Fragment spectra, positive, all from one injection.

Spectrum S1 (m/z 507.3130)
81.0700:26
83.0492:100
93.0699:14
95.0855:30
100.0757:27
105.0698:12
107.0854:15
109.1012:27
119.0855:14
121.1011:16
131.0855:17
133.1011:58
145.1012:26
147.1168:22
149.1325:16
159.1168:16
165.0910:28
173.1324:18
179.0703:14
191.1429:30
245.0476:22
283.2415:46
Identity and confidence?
By mass alone: 173.1324 C13H17+, 159.1168 C12H15+, 149.1325 C11H17+, 147.1168 C11H15+, 145.1012 C11H13+, 131.0855 C10H11+, 121.1011 C9H13+, 119.0855 C9H11+, 109.1012 C8H13+, 107.0854 C8H11+, 105.0698 C8H9+, 100.0757 C5H10NO+, 95.0855 C7H11+, 93.0699 C7H9+, 83.0492 C5H7O+, 81.0700 C6H9+. RT 277 s.

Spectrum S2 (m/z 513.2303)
67.0545:14 <C5H7+>
72.0810:21
81.0700:27 <C6H9+>
83.0492:63 <C5H7O+>
85.0285:15 <C4H5O2+>
91.0542:15 <C7H7+>
93.0699:18 <C7H9+>
95.0855:26 <C7H11+>
105.0698:18 <C8H9+>
107.0855:18 <C8H11+>
109.1012:17 <C8H13+>
117.0698:19 <C9H9+>
119.0855:23 <C9H11+>
131.0854:30 <C10H11+>
145.1010:32 <C11H13+>
146.1651:100
147.1168:40 <C11H15+>
173.1324:19 <C13H17+>
191.1430:34 <C13H19O+>
393.1882:20 <C19H30NaO7+>
453.2092:47 <C21H34NaO9+ (C2H4O2 lost)>
513.2281:70 <C23H38NaO11+ precursor>
Identity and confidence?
Ion C23H38NaO11+, likely [M+Na]+ of C23H38O11; structure open. This scan alone may not settle the call. Estimated probability 0.74. RT 278 s.

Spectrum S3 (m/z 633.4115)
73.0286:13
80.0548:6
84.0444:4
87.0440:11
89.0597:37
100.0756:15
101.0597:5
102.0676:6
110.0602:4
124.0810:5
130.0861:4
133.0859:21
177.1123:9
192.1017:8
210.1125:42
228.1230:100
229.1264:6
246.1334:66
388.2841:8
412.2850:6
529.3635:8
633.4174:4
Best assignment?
Ranked ion formulas (unconfirmed): C35H57N2O8+ (score 0.25, explains 91%). By mass alone: 100.0756 C5H10NO+, 89.0597 C4H9O2+, 87.0440 C4H7O2+, 73.0286 C3H5O2+. Commonly read as 89.0597 (polyethylene glycol unit), though other structures fit. RT 279 s.

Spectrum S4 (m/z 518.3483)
81.0700:7 <C6H9+>
84.0808:31 <C5H10N+>
89.0597:5
91.0540:4
93.0698:4
95.0491:10 <C6H7O+>
95.0855:5 <C7H11+>
101.0598:6 <C5H9O2+>
105.0700:4
107.0854:4
109.1013:4
112.0756:35 <C6H10NO+>
117.0698:15 <C9H9+>
130.0862:100 <C6H12NO2+>
131.0848:4 <C10H11+>
142.9385:57
143.0855:15 <C11H11+>
157.1008:4
159.1168:6 <C12H15+>
183.1167:5 <C14H15+>
201.1272:18 <C14H17O+>
518.3517:23 <C30H48NO6+ precursor>
What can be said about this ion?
Best ion formula, uncertain: C30H48NO6+. This scan alone may not settle the call. Estimated probability 0.71. RT 279 s.

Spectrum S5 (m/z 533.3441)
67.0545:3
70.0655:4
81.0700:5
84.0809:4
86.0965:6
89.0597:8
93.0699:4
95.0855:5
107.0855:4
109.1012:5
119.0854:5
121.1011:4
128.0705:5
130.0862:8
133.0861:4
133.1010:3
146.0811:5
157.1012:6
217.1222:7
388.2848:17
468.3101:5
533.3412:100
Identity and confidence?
Ranked ion formulas (unconfirmed): C26H49N2O9+ (score 0.42, explains 100%). By mass alone: 157.1012 C12H13+, 146.0811 C6H12NO3+, 130.0862 C6H12NO2+, 121.1011 C9H13+, 119.0854 C9H11+, 109.1012 C8H13+, 107.0855 C8H11+, 95.0855 C7H11+, 93.0699 C7H9+, 89.0597 C4H9O2+, 86.0965 C5H12N+, 84.0809 C5H10N+, 81.0700 C6H9+, 70.0655 C4H8N+, 67.0545 C5H7+. Commonly read as 89.0597 (polyethylene glycol unit), 86.0965 (leucine or isoleucine immonium), 84.0809 (lysine or pipecolate immonium), though other structures fit. RT 280 s.

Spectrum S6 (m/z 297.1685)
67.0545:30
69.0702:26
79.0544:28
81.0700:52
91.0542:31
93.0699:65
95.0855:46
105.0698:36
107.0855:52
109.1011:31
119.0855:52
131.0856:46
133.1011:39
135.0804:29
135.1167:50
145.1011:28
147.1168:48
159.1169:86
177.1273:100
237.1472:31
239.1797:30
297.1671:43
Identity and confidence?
Ranked ion formulas (unconfirmed): C16H25O5+ (score 0.50, explains 92%). Assuming C16H25O5+: fragments: 177.1273 C12H17O+, 159.1169 C12H15+, 147.1168 C11H15+, 145.1011 C11H13+, 135.1167 C10H15+, 135.0804 C9H11O+, 131.0856 C10H11+, 119.0855 C9H11+, 109.1011 C8H13+, 107.0855 C8H11+, 105.0698 C8H9+, 95.0855 C7H11+, 93.0699 C7H9+, 91.0542 C7H7+, 81.0700 C6H9+, 79.0544 C6H7+, 69.0702 C5H9+, 67.0545 C5H7+. Mass differences fit C2H4O2 to 237.1472, C6H10O5 to 135.1167. RT 281 s.

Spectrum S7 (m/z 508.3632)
81.0700:15 <C6H9+>
83.0493:18 <C5H7O+>
85.0285:11 <C4H5O2+>
95.0855:14 <C7H11+>
100.0756:100 <C5H10NO+>
101.0597:12 <C5H9O2+>
107.0855:11 <C8H11+>
109.1012:13 <C8H13+>
118.0862:29 <C5H12NO2+>
121.1012:10 <C9H13+>
133.1012:10
145.1012:9 <C11H13+>
147.1169:9 <C11H15+>
165.0911:11 <C10H13O2+>
173.1325:10 <C13H17+>
200.1279:16 <C10H18NO3+>
209.1327:9 <C16H17+>
319.2418:11
337.2521:23
454.3317:56 <C29H44NO3+ (3 H2O lost)>
455.3349:9
472.3427:14 <C29H46NO4+ (2 H2O lost)>
Annotation?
[M+H]+ of C29H49NO6; probably Val-CA, CC(C)C(NC(=O)CCC(C)C1CCC2C3C(O)CC4CC(O)CCC4(C)C3CC(O)C12C)C(=O)O or a near isomer. Estimated probability 0.70. RT 281 s.

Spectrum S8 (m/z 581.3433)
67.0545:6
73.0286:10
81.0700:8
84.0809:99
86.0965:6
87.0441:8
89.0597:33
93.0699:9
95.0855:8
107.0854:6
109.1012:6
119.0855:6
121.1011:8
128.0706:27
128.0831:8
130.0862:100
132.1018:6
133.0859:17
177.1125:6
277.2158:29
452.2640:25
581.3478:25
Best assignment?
Ranked ion formulas (unconfirmed): C30H49N2O9+ (score 0.28, explains 100%). By mass alone: 130.0862 C6H12NO2+, 128.0706 C6H10NO2+, 121.1011 C9H13+, 119.0855 C9H11+, 109.1012 C8H13+, 107.0854 C8H11+, 95.0855 C7H11+, 93.0699 C7H9+, 89.0597 C4H9O2+, 87.0441 C4H7O2+, 86.0965 C5H12N+, 84.0809 C5H10N+, 81.0700 C6H9+, 73.0286 C3H5O2+, 67.0545 C5H7+. Commonly read as 89.0597 (polyethylene glycol unit), 84.0809 (lysine or pipecolate immonium), though other structures fit. RT 282 s.

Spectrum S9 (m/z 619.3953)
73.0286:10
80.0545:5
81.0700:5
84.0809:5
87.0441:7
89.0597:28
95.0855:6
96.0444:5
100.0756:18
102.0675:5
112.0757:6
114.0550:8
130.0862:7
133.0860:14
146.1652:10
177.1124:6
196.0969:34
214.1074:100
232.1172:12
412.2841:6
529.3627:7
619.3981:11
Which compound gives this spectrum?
Ranked ion formulas (unconfirmed): C34H55N2O8+ (score 0.28, explains 92%). By mass alone: 146.1652 C7H20N3+, 130.0862 C6H12NO2+, 114.0550 C5H8NO2+, 112.0757 C6H10NO+, 100.0756 C5H10NO+, 95.0855 C7H11+, 89.0597 C4H9O2+, 87.0441 C4H7O2+, 81.0700 C6H9+, 73.0286 C3H5O2+. Commonly read as 89.0597 (polyethylene glycol unit), though other structures fit. RT 282 s.

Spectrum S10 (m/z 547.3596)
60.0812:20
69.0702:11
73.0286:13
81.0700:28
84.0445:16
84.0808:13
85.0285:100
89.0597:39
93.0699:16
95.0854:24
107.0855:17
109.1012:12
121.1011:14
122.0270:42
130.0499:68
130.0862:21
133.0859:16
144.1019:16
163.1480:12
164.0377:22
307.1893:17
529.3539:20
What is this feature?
By mass alone: 163.1480 C12H19+, 144.1019 C7H14NO2+, 130.0862 C6H12NO2+, 130.0499 C5H8NO3+, 121.1011 C9H13+, 109.1012 C8H13+, 107.0855 C8H11+, 95.0854 C7H11+, 93.0699 C7H9+, 89.0597 C4H9O2+, 85.0285 C4H5O2+, 84.0808 C5H10N+, 84.0445 C4H6NO+, 81.0700 C6H9+, 73.0286 C3H5O2+, 69.0702 C5H9+, 60.0812 C3H10N+. Commonly read as 89.0597 (polyethylene glycol unit), 85.0285 (the acylcarnitine marker), 84.0445 (glutamate or glutamine fragment), though other structures fit. RT 283 s.

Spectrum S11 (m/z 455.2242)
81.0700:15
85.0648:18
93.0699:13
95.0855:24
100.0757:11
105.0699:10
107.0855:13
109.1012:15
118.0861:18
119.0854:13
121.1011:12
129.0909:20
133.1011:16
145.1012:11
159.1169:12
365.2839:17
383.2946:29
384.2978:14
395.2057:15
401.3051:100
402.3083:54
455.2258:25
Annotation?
Ion C21H36NaO9+, likely [M+Na]+ of C21H36O9; structure open. RT 284 s.

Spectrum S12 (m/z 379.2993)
81.0700:33 <C6H9+>
93.0699:58 <C7H9+>
95.0855:32 <C7H11+>
109.1012:24 <C8H13+>
119.0854:23 <C9H11+>
121.1012:46 <C9H13+>
133.1011:22
143.0855:47 <C11H11+>
145.1011:82 <C11H13+>
159.1168:40 <C12H15+>
169.1012:43 <C13H13+>
171.1168:72 <C13H15+>
177.1273:25 <C12H17O+>
183.1167:26 <C14H15+>
197.1323:25 <C15H17+>
225.1638:39 <C17H21+>
251.1792:23 <C19H23+>
253.1948:21 <C19H25+>
259.1302:24
297.2206:59 <C21H29O+ (C6H10 lost)>
319.1512:100
379.2995:91 <C27H39O+ precursor>
Annotation?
Composition C27H39O+; not identified further. Class: Steroids and steroid derivatives. Estimated probability 1.00. RT 285 s.

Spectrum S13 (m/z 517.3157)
67.0546:10 <C5H7+>
81.0701:19 <C6H9+>
89.0598:14
95.0856:19 <C7H11+>
107.0855:11 <C8H11+>
109.1013:16 <C8H13+>
121.1012:11 <C9H13+>
128.1070:10
130.0864:13
145.1337:9
151.0755:100 <C9H11O2+>
159.1169:11 <C12H15+>
165.0911:11 <C10H13O2+>
177.0910:12 <C11H13O2+>
191.1066:41 <C12H15O2+>
201.1272:11 <C14H17O+>
205.1224:26 <C13H17O2+>
231.0322:25
383.3309:11
385.2743:16 <C25H37O3+>
403.2848:18 <C25H39O4+>
517.3166:59 <C28H46NaO7+ precursor>
Which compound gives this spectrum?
Best ion formula, uncertain: C28H46NaO7+. Another ion of the same compound would help confirm this. Estimated probability 0.70. RT 285 s.

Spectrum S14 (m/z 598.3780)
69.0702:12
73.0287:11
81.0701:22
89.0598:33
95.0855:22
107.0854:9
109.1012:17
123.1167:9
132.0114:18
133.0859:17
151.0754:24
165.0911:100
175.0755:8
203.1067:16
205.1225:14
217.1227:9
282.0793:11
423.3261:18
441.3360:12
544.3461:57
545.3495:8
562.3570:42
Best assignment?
Mass differences fit 2 H2O to 562.3570, 3 H2O to 544.3461. By mass alone: 123.1167 C9H15+, 109.1012 C8H13+, 107.0854 C8H11+, 95.0855 C7H11+, 89.0598 C4H9O2+, 81.0701 C6H9+, 73.0287 C3H5O2+, 69.0702 C5H9+. Commonly read as 89.0598 (polyethylene glycol unit), though other structures fit. RT 286 s.

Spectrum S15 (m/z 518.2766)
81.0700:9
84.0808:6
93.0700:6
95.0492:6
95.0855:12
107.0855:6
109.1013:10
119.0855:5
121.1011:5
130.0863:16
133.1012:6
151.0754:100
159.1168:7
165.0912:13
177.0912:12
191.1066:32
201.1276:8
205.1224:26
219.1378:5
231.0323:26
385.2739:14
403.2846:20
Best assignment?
Ranked ion formulas (unconfirmed): C28H40NO8+ (score 0.17, explains 100%). By mass alone: 159.1168 C12H15+, 130.0863 C6H12NO2+, 121.1011 C9H13+, 119.0855 C9H11+, 109.1013 C8H13+, 107.0855 C8H11+, 95.0855 C7H11+, 95.0492 C6H7O+, 93.0700 C7H9+, 84.0808 C5H10N+, 81.0700 C6H9+. RT 287 s.

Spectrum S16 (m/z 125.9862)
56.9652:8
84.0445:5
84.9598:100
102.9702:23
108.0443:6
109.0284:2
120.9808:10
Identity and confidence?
Probably not a sample metabolite as such: calcium adduct ion, CaC3H4NO2+. Estimated probability 0.65. RT 290 s.

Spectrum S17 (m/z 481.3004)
81.0700:81 <C6H9+>
93.0699:37 <C7H9+>
95.0855:76 <C7H11+>
107.0855:58 <C8H11+>
109.1012:75 <C8H13+>
118.0862:50
119.0852:36 <C9H11+>
121.1012:56 <C9H13+>
133.1011:43
135.1168:53 <C10H15+>
145.1011:43 <C11H13+>
147.1168:51 <C11H15+>
159.1168:68 <C12H15+>
161.1326:54 <C12H17+>
191.1067:36 <C12H15O2+>
201.1637:43 <C15H21+>
203.1796:36 <C15H23+>
215.1796:62 <C16H23+>
383.3315:89 <C27H43O+ (H2O4S lost)>
401.3421:75 <C27H45O2+ (SO3 lost)>
409.2735:100 <C27H37O3+ (H8O2S lost)>
410.2771:56
Which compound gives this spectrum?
Best ion formula, uncertain: C27H45O5S+. This scan alone may not settle the call. Estimated probability 0.76. RT 291 s.

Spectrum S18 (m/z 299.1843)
67.0546:7 <C5H7+>
71.0494:5 <C4H7O+>
79.0544:23 <C6H7+>
81.0700:17 <C6H9+>
85.0649:4
91.0543:5 <C7H7+>
93.0699:32 <C7H9+>
95.0856:13 <C7H11+>
105.0699:32 <C8H9+>
107.0855:8 <C8H11+>
109.1012:12 <C8H13+>
119.0856:24 <C9H11+>
121.1012:100 <C9H13+>
122.1045:4
123.0804:6 <C8H11O+>
125.0961:16 <C8H13O+>
133.1012:35
135.1168:9 <C10H15+>
144.1019:6
161.1326:82 <C12H17+>
179.1431:12 <C12H19O+>
239.1640:5 <C14H23O3+ (C2H4O2 lost)>
Which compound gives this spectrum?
Ion C16H27O5+, likely [M+H]+ of C16H26O5; structure open. Estimated probability 0.75. RT 292 s.

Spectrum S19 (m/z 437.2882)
81.0700:21 <C6H9+>
93.0700:5 <C7H9+>
95.0856:7 <C7H11+>
109.1012:4 <C8H13+>
127.0754:5 <C7H11O2+>
135.1167:6 <C10H15+>
145.0859:5 <C7H13O3+>
149.1327:8 <C11H17+>
151.0754:50 <C9H11O2+>
167.0704:9 <C9H11O3+>
177.0910:12 <C11H13O2+>
177.1272:6 <C12H17O+>
191.1067:100 <C12H15O2+>
192.1101:6
195.1380:15 <C12H19O2+>
205.1224:23 <C13H17O2+>
213.1478:5 <C12H21O3+>
353.2475:5 <C24H33O2+ (CH8O4 lost)>
367.2632:6
371.2585:13 <C24H35O3+ (CH6O3 lost)>
372.2616:7
401.2694:6 <C25H37O4+ (2 H2O lost)>
What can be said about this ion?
Ion C25H41O6+, likely [M+H]+ of C25H40O6; structure open. Estimated probability 0.82. RT 293 s.

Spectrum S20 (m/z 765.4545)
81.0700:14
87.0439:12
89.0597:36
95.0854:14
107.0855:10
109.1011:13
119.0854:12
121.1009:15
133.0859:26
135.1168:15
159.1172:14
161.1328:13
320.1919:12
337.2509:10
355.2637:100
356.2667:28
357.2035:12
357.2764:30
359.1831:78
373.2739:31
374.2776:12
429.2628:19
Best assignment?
By mass alone: 161.1328 C12H17+, 159.1172 C12H15+, 135.1168 C10H15+, 121.1009 C9H13+, 119.0854 C9H11+, 109.1011 C8H13+, 107.0855 C8H11+, 95.0854 C7H11+, 89.0597 C4H9O2+, 87.0439 C4H7O2+, 81.0700 C6H9+. Commonly read as 89.0597 (polyethylene glycol unit), though other structures fit. RT 294 s.

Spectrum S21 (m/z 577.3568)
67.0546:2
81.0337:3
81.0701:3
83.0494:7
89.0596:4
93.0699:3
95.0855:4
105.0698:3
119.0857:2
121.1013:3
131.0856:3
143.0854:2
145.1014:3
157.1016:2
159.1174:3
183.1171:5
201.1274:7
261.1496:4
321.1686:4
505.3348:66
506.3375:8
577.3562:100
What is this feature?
Ranked ion formulas (unconfirmed): C29H53O11+ (score 0.65, explains 89%); C33H53O6S+ (score 0.19, explains 100%). Top candidate: [M+H]+ of C29H52O11. Assuming C29H53O11+: assigned ions: 505.3348 C26H49O9+, 261.1496 C16H21O3+, 201.1274 C14H17O+, 183.1171 C14H15+, 159.1174 C12H15+, 145.1014 C11H13+, 131.0856 C10H11+, 121.1013 C9H13+, 105.0698 C8H9+, 95.0855 C7H11+, 93.0699 C7H9+, 89.0596 C4H9O2+, 83.0494 C5H7O+, 81.0701 C6H9+, 81.0337 C5H5O+. RT 294 s.

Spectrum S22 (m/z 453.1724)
81.0700:20 <C6H9+>
91.0543:35 <C7H7+>
93.0699:20 <C7H9+>
95.0856:18 <C7H11+>
105.0699:21 <C8H9+>
107.0857:15 <C8H11+>
109.1013:17 <C8H13+>
119.0856:44 <C9H11+>
121.1012:18 <C9H13+>
131.0856:20 <C10H11+>
133.1012:100
145.1012:15 <C11H13+>
165.0912:19 <C10H13O2+>
173.1325:22 <C13H17+>
191.1430:16 <C13H19O+>
241.1796:55 <C14H25O3+>
270.2066:16
273.1457:18 <C15H22NaO3+>
333.1669:45 <C17H26NaO5+>
393.1494:21
393.1894:72
453.1696:36 <C20H30NaO10+ precursor>
Which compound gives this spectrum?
Ion C20H30NaO10+, likely [M+Na]+ of C20H30O10; structure open. Estimated probability 0.83. RT 294 s.
Candidates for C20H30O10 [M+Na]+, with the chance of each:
- CC(=O)OC(C)CC(CC(CC1CC(OC(C)=O)CC(=O)O1)OC(C)=O)OC(C)=O 22%
- CC(=O)OCC1C(COC(C)=O)C(COC(C)=O)C(COC(C)=O)C1COC(C)=O 4%
- something else 74%

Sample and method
Species: Homo sapiens
MS platform: Q Exactive
Study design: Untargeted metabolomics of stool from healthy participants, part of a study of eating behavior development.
Extract: ethanol-water (9:1)
Clinical group: healthy
Material: stool
Method: C18 RP-UHPLC, Q Exactive, positive mode
Data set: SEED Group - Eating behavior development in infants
Keywords: Metabolomics
